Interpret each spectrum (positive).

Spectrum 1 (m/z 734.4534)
125.0946 (47), 133.0857 (114), 179.1020 (34), 215.1274 (422, C11H19O4+), 216.1346 (45), 217.1499 (46), 259.1583 (34), 319.1635 (34), 329.1945 (42, C17H29O6+), 347.2176 (41), 377.8967 (38), 418.1716 (43), 425.2726 (34, C20H41O9+), 455.7393 (35), 599.8940 (32), 611.3681 (33), 617.3881 (46, C32H57O11+), 682.0354 (36), 710.2209 (39), 717.4300 (114), 718.4133 (32), 734.4570 (999, C33H68NO16+ precursor)
Call: Ion C33H68NO16+, likely [M+NH4]+ of C33H64O16; structure open. A better scan would help confirm this. (p = 0.87). It comes off at 238 s.
Candidates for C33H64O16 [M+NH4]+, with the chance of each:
O=C(O)CCCCCCCC(=O)OCCOCCOCCOCCOCCOCCOCCOCCOCCOCCOCCOCCO (in silico) (0.16)
not listed (0.84)

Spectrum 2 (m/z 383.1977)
133.9664 (30), 151.0696 (41), 170.0972 (33), 174.0967 (33), 186.0903 (31, C12H12NO+), 197.0702 (27, C12H9N2O+), 198.0878 (28, C10H14O4+•), 209.0996 (28), 227.1153 (96, C11H17NO4+•), 228.1228 (40, C11H18NO4+), 249.1021 (30, C16H13N2O+), 264.1149 (27, C18H16O2+•), 268.1527 (27, C14H22NO4+), 281.1610 (46, C15H23NO4+•), 295.1056 (30, C17H15N2O3+ (loss of C5H12O)), 306.1676 (30, C17H24NO4+ (loss of C5H3N)), 323.1831 (30), 367.1663 (228, C21H23N2O4+ (loss of CH4)), 368.1686 (53), 369.1815 (35, C21H25N2O4+ (loss of CH2)), 381.2016 (30), 383.1962 (999, C22H27N2O4+ precursor)
Call: Ion C22H27N2O4+, likely [M+H]+ of C22H26N2O4; structure open. A better scan would help confirm this. (p = 0.71). It comes off at 242 s.
Candidates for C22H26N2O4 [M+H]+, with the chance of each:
Dextofisopam, CCC1C(C)=NN=C(c2ccc(OC)c(OC)c2)c2cc(OC)c(OC)cc21 (0.22)
not listed (0.78)

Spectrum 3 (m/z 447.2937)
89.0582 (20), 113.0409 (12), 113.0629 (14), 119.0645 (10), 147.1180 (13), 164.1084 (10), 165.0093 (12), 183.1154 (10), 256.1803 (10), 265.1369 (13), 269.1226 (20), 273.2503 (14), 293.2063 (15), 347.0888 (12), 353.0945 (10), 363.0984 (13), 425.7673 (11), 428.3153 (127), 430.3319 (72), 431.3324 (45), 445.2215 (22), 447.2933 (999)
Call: Tentative composition C21H44NaO8+. This ion alone may not settle the call. It comes off at 241 s.

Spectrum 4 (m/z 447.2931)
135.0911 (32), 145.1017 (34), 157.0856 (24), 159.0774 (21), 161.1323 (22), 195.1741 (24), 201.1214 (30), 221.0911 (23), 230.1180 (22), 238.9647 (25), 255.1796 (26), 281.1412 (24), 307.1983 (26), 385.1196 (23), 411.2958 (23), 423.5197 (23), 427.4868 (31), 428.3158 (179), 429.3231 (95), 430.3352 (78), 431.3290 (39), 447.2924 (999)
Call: Tentative composition C21H44NaO8+. This ion alone may not settle the call. It comes off at 240 s.

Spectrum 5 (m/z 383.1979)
95.0838 (16), 123.0789 (15), 123.1192 (21), 189.0070 (15), 189.1105 (18), 198.0773 (20, C12H10N2O+•), 223.0852 (16, C14H11N2O+), 227.1126 (19), 228.1084 (18), 239.1116 (22), 251.1171 (22, C16H15N2O+), 265.1207 (15, C18H17O2+), 276.0399 (16), 281.1642 (79, C18H21N2O+), 283.1485 (18), 324.1697 (15), 341.0201 (15), 356.0593 (19), 367.1651 (178, C21H23N2O4+ (loss of CH4)), 377.8213 (16), 381.1809 (33), 383.1972 (999, C22H27N2O4+ precursor)
Call: Tentative composition C22H27N2O4+. A better scan would help confirm this. (p = 0.72). It comes off at 241 s.
Candidates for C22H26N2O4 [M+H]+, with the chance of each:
Dextofisopam, CCC1C(C)=NN=C(c2ccc(OC)c(OC)c2)c2cc(OC)c(OC)cc21 (0.22)
not listed (0.78)

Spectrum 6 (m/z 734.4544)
81.0352 (39), 89.0582 (101), 133.0870 (64), 141.0861 (36), 177.1115 (66, C8H17O4+), 215.1275 (371, C11H19O4+), 216.1295 (81), 243.1460 (34), 244.1270 (35), 244.1633 (53), 254.0958 (41, C19H12N+), 303.1817 (84, C18H25NO3+•), 323.1697 (44, C14H27O8+), 347.2053 (67, C17H31O7+), 348.2148 (45, C20H30NO4+), 391.2274 (57, C26H31O3+), 404.9477 (36), 527.7726 (36), 601.0496 (35), 670.8420 (38), 699.4172 (101, C33H63O15+ (loss of H2O + NH3)), 734.4534 (999, C33H68NO16+ precursor)
Call: Composition C33H68NO16+; not identified further. A better scan would help confirm this. (p = 0.91). It comes off at 237 s.

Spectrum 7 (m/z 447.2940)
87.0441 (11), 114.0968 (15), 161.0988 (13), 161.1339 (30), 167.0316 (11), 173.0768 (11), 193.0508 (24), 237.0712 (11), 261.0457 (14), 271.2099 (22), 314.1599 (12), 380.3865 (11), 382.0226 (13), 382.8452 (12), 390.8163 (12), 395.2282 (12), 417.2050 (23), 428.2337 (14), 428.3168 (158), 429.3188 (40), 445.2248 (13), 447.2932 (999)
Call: Tentative composition C21H44NaO8+. This ion alone may not settle the call. It comes off at 242 s.

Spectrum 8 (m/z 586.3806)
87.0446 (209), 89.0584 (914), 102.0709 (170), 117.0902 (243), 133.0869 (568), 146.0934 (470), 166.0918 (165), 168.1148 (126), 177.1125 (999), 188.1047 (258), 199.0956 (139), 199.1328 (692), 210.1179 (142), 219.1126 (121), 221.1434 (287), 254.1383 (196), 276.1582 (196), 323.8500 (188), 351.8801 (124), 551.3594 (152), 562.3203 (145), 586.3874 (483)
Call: Tentative composition C27H56NO12+. A better scan would help confirm this. It comes off at 245 s.

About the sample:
Species: Homo sapiens
Mass spectrometer: maXis impact HD
Study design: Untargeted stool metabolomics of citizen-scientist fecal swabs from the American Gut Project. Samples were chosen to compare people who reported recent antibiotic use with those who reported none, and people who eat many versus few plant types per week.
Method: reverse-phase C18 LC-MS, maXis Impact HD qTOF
Material: stool (fecal swab)
Extract: 90% ethanol-water
Project: American Gut Phase 1 - Metabolomics
